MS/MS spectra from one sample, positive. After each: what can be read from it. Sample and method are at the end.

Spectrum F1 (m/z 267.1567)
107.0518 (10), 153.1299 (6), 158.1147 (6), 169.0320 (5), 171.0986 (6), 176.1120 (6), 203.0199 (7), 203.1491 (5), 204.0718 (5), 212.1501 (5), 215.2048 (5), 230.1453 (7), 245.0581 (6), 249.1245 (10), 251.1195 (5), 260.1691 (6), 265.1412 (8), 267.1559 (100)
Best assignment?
Composition C13H24NaO4+; not identified further. This scan alone may not settle the call. RT = 166 s

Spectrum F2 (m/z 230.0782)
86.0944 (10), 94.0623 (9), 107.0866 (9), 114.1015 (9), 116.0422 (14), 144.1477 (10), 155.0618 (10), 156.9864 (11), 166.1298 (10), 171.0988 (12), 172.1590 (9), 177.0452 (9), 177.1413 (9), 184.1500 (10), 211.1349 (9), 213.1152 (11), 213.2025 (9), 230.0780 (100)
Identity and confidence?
Composition C11H13NNaO3+; not identified further. This ion alone may not settle the call. RT = 167 s

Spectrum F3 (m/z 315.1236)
105.0366 (16), 149.0590 (100, C9H9O2+ (C9H10O3 lost)), 150.0648 (12), 258.2171 (6), 279.1195 (4), 281.1370 (4), 313.1584 (5), 313.2119 (6)
Best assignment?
[M+H]+ of C18H18O5; a weak lead is Diethylene glycol dibenzoate, O=C(OCCOCCOC(=O)c1ccccc1)c1ccccc1 or something close to it. This scan alone may not settle the call. RT = 169 s.
Candidates for C18H18O5 [M+H]+, with the chance of each: 31% Diethylene glycol dibenzoate, O=C(OCCOCCOC(=O)c1ccccc1)c1ccccc1 | 69% not listed

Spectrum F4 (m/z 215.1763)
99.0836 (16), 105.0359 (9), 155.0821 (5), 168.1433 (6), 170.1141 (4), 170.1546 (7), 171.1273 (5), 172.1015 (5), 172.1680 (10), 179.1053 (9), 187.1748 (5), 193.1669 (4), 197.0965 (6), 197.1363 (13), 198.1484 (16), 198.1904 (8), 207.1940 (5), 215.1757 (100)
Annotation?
Precursor loses CH3NO to 170.1546. No confident formula. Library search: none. RT = 169 s

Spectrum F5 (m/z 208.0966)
95.0551 (2), 105.0708 (13, C8H9+ (C3H5NO3 lost)), 106.0407 (3), 106.0672 (2), 130.0417 (3), 133.0708 (3), 140.1040 (3), 144.0128 (2), 148.0765 (32, C9H10NO+ (C2H4O2 lost)), 149.0809 (6), 152.1003 (3), 160.0779 (2), 161.0533 (2), 180.0063 (2), 190.0386 (2), 190.0886 (14), 191.1465 (2), 208.0951 (100, C11H14NO3+ precursor)
What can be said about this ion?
C11H14NO3+; most likely C11H13NO3 as [M+H]+. No structure assigned. RT = 171 s

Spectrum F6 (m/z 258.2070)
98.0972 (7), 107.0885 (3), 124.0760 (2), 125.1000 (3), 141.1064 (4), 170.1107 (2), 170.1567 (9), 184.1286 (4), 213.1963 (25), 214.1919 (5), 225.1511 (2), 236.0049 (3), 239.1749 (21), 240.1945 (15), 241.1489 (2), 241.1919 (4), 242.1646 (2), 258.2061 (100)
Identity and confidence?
Tentative composition C14H28NO3+. This scan alone may not settle the call. RT = 172 s

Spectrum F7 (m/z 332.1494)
103.1067 (5), 105.0364 (7), 149.0597 (100, C9H9O2+ (C9H13NO3 lost)), 150.0604 (9), 156.0856 (5), 178.1640 (5), 206.1124 (5), 209.0509 (5), 209.1212 (9), 231.0742 (5), 243.2067 (6), 271.2393 (5), 288.1455 (6), 295.1887 (9), 301.1375 (5), 313.1249 (7), 315.1258 (6, C18H19O5+ (NH3 lost)), 330.2318 (6)
What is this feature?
Tentative composition C18H22NO5+. RT = 174 s

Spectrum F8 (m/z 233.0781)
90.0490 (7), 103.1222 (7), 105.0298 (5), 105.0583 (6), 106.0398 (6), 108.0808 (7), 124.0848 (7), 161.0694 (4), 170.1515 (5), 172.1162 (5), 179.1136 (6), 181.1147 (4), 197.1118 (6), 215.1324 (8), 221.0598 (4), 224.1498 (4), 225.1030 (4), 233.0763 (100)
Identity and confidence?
Tentative composition C11H14NaO4+. This ion alone may not settle the call. RT = 175 s

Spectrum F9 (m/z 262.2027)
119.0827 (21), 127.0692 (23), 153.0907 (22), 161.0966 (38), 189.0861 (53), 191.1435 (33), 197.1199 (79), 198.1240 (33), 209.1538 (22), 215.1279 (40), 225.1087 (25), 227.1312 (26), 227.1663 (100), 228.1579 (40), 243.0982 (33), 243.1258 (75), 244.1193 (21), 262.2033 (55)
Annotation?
Composition C13H28NO4+; not identified further. This scan alone may not settle the call. RT = 177 s

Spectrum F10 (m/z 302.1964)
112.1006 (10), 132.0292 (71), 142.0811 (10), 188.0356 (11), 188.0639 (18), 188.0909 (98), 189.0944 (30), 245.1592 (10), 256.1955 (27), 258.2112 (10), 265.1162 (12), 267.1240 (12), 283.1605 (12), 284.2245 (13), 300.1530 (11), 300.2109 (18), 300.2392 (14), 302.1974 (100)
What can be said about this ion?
Tentative composition C15H28NO5+. RT = 180 s

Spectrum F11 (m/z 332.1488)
83.0510 (5, C5H7O+), 84.0648 (5), 101.0629 (5), 105.0312 (7), 105.0572 (5), 112.0776 (6), 143.0460 (6), 149.0274 (8), 149.0598 (100, C9H9O2+ (C9H13NO3 lost)), 150.0661 (9), 203.0812 (5), 209.1394 (5), 232.1104 (6, C17H14N+ (CH8O5 lost)), 284.2292 (6), 314.1634 (9), 315.1244 (4, C18H19O5+ (NH3 lost)), 330.1267 (6), 330.2242 (10)
What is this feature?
Tentative composition C18H22NO5+. RT = 183 s

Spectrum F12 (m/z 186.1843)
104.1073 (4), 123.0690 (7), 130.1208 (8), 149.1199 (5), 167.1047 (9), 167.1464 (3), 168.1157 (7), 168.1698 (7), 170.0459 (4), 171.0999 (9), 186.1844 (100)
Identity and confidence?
Tentative composition C11H24NO+. This scan alone may not settle the call. RT = 184 s

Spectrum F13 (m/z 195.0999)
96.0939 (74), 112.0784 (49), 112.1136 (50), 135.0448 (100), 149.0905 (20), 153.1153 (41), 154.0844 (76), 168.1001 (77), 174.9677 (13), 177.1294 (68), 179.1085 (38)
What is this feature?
No confident formula. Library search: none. RT = 185 s

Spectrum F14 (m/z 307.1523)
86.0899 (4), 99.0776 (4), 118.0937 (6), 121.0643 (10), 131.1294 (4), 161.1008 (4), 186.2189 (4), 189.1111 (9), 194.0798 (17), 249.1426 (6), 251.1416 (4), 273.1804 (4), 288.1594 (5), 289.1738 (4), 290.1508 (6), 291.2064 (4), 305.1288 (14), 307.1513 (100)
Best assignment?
Tentative composition C15H24NaO5+. This spectrum alone may not be enough to confirm it. RT = 186 s

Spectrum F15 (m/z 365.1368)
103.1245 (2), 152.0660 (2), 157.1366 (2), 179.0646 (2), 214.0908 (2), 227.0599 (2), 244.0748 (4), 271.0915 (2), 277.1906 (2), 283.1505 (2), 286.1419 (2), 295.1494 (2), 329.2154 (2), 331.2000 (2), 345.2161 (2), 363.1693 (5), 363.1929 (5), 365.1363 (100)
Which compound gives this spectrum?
Tentative composition C20H22NaO5+. This ion alone may not settle the call. RT = 187 s

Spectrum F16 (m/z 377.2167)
97.1001 (7, C7H13+), 132.0248 (8), 149.0591 (6, C9H9O2+), 160.0077 (6), 165.0912 (6, C10H13O2+), 171.1044 (11), 179.0789 (6), 186.1521 (6), 189.1119 (100, C9H17O4+ (C9H16O4 lost)), 194.0921 (6), 202.1117 (6), 215.2016 (7, C13H27O2+ (C5H6O6 lost)), 246.0870 (6), 263.0651 (8), 341.1795 (11), 343.1919 (6), 375.1868 (9), 375.2136 (14)
Which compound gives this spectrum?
Likely Azelaic acid, O=C(O)CCCCCCCC(=O)O (C9H16O4, [2M+H]+). This ion alone may not settle the call. RT = 188 s

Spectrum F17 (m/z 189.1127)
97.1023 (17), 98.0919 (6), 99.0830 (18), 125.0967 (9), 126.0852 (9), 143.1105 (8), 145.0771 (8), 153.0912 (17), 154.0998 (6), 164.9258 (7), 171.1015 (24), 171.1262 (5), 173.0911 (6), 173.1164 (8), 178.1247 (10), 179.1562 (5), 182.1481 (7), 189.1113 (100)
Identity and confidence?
C9H17O4+; most likely C9H16O4 as [M+H]+. No structure assigned. RT = 189 s

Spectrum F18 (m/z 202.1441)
86.0974 (30, C5H12N+ (C5H8O3 lost)), 132.1022 (98, C6H14NO2+ (C4H6O lost)), 156.1389 (51, C9H18NO+ (CH2O2 lost)), 184.1302 (29), 185.1289 (6), 202.1425 (100, C10H20NO3+ precursor)
What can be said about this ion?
C10H20NO3+; most likely C10H19NO3 as [M+H]+. No structure assigned. Class: Carboxylic acids and derivatives. This scan alone may not settle the call. RT = 192 s

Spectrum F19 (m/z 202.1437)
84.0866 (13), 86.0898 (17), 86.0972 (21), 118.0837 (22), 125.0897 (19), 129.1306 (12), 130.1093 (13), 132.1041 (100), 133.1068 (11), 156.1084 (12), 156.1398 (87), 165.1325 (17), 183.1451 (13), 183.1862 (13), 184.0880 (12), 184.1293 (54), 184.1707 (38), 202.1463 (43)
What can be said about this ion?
C10H20NO3+; most likely C10H19NO3 as [M+H]+. No structure assigned. RT = 193 s

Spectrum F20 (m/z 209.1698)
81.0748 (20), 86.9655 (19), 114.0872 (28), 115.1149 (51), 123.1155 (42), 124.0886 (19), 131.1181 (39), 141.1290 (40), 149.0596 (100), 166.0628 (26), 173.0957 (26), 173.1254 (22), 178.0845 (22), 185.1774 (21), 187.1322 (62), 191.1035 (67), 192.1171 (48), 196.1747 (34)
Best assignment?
No confident formula. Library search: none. RT = 193 s

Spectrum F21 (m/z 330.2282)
88.0291 (8), 105.0337 (8, C7H5O+), 123.0782 (9), 129.1039 (8), 137.1325 (9, C10H17+ (C7H15NO5 lost)), 144.1076 (13), 149.0599 (100, C9H9O2+ (C8H23NO3 lost)), 173.1276 (9), 191.0837 (9), 198.0178 (8), 257.1534 (10), 270.2073 (24, C15H28NO3+ (C2H4O2 lost)), 284.2154 (10), 311.6930 (10), 313.1930 (10), 328.2083 (10), 328.2471 (21), 330.2239 (85, C17H32NO5+ precursor)
Best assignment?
Tentative composition C17H32NO5+. This scan alone may not settle the call. RT = 200 s

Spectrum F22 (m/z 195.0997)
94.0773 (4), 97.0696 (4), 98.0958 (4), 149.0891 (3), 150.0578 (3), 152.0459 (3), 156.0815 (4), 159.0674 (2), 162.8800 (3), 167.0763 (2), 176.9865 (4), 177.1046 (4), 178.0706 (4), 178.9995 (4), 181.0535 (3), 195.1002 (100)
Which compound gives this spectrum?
Tentative composition C11H15O3+. This scan alone may not settle the call. RT = 202 s

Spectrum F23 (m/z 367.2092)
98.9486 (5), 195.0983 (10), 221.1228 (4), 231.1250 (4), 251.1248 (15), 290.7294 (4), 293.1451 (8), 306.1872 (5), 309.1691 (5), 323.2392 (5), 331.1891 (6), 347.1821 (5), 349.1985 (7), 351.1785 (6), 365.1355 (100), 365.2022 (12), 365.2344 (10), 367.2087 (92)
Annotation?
Composition C18H32NaO6+; not identified further. This ion alone may not settle the call. RT = 202 s

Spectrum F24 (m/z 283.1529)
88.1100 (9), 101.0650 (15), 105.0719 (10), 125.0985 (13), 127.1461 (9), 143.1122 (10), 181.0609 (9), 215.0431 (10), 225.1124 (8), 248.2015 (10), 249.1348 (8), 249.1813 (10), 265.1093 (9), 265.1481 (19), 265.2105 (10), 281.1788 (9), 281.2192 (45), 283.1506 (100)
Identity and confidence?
No confident formula. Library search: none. RT = 202 s

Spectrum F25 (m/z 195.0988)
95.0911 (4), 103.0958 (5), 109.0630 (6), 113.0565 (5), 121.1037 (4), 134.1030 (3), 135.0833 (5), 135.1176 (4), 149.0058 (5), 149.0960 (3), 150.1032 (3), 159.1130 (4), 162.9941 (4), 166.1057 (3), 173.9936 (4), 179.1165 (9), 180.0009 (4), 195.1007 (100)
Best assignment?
Tentative composition C11H15O3+. This scan alone may not settle the call. RT = 203 s

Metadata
Source: Homo sapiens
MS platform: maXis
Preparation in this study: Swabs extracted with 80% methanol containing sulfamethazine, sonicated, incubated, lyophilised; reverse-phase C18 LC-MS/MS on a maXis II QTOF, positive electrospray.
Clinical group: deceased
Material: skin swab
Extract: 80% methanol
Treatment: decomposition of donor body outdoors
Method: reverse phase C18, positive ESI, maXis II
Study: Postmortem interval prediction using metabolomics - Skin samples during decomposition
